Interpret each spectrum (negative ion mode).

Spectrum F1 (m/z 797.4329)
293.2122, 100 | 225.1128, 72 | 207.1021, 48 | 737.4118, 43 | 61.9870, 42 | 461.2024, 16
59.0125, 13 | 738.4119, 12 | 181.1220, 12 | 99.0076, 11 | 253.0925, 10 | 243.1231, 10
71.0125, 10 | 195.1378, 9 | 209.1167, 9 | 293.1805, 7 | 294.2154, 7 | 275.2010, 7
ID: Losses from the precursor: C2H4O2 to 737.4118. Collision energy 27.5.

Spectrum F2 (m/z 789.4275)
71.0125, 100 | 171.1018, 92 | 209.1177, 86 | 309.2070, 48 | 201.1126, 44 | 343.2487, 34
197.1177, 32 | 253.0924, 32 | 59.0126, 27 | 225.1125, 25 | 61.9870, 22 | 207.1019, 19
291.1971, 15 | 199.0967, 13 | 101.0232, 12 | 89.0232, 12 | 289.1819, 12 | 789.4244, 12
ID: Tentative composition C39H65O16-. Collision energy 27.5.
Assigned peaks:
m/z 789.4244 precursor
m/z 343.2487 C19H35O5-
m/z 309.2070 C18H29O4-
m/z 291.1971 C18H27O3-
m/z 289.1819 C18H25O3-
m/z 253.0924 C9H17O8-
m/z 225.1125 C12H17O4-
m/z 209.1177 C12H17O3-
m/z 201.1126 C10H17O4-
m/z 197.1177 C11H17O3-

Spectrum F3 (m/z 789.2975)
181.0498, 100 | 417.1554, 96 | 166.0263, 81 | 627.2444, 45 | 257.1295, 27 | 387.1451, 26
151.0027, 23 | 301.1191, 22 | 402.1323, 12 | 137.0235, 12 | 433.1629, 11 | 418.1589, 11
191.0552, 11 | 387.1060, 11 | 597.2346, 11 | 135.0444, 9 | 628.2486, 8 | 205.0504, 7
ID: Losses from the precursor: C6H10O5 to 627.2444. Fragments with one fitting formula: 166.0263 C6H4N3O3-. Collision energy 27.5.

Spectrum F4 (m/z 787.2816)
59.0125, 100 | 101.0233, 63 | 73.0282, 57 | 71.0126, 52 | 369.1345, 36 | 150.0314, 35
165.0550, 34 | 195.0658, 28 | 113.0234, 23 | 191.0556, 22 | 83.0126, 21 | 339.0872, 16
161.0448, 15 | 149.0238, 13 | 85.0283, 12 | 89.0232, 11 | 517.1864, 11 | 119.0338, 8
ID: Fragments with one fitting formula: 150.0314 C6H4N3O2-. Collision energy 27.5.

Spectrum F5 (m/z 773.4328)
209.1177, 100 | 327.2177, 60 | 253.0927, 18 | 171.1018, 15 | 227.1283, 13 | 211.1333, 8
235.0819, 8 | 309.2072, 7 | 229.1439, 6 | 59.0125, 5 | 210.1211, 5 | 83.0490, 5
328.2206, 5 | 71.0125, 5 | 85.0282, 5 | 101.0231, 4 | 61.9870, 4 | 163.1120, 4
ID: Tentative composition C39H65O15-. Collision energy 27.5.
Assigned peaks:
m/z 327.2177 C18H31O5-
m/z 309.2072 C18H29O4-
m/z 253.0927 C9H17O8-
m/z 235.0819 C9H15O7-
m/z 229.1439 C12H21O4-
m/z 227.1283 C12H19O4-
m/z 211.1333 C12H19O3-
m/z 209.1177 C12H17O3-

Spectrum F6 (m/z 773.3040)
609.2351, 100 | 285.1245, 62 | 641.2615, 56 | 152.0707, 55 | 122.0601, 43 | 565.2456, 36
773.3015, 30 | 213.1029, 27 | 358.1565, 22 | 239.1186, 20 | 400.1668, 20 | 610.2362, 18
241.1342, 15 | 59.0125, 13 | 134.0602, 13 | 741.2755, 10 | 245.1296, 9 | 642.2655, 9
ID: Losses from the precursor: C5H8O4 to 641.2615. Collision energy 27.5.

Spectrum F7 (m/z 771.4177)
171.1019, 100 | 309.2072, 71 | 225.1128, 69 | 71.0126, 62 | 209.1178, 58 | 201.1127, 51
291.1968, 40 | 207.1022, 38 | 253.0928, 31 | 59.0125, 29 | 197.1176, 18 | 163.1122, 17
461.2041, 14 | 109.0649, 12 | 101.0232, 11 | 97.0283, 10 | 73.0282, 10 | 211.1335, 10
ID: Tentative composition C39H63O15-. Collision energy 27.5.
Assigned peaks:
m/z 461.2041 C21H33O11-
m/z 309.2072 C18H29O4-
m/z 291.1968 C18H27O3-
m/z 253.0928 C9H17O8-
m/z 225.1128 C12H17O4-
m/z 211.1335 C12H19O3-
m/z 209.1178 C12H17O3-
m/z 207.1022 C12H15O3-
m/z 201.1127 C10H17O4-
m/z 197.1176 C11H17O3-
m/z 171.1019 C9H15O3-
m/z 163.1122 C11H15O-

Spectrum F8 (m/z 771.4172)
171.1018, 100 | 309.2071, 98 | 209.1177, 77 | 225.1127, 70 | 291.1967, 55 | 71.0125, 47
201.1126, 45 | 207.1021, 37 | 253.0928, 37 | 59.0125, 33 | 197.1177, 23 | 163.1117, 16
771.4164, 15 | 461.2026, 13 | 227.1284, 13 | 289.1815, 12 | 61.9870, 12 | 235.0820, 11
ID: Tentative composition C39H63O15-. Collision energy 27.5.
Assigned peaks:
m/z 771.4164 precursor
m/z 461.2026 C21H33O11-
m/z 309.2071 C18H29O4-
m/z 291.1967 C18H27O3-
m/z 289.1815 C18H25O3-
m/z 253.0928 C9H17O8-
m/z 235.0820 C9H15O7-
m/z 227.1284 C12H19O4-
m/z 225.1127 C12H17O4-
m/z 209.1177 C12H17O3-
m/z 207.1021 C12H15O3-
m/z 201.1126 C10H17O4-
m/z 197.1177 C11H17O3-

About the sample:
Study organism: Liriodendron chinense
Acquired on: Q Exactive
Project: Reference metabolome of Liriodendron chinense, several tissues, redundant spectra removed
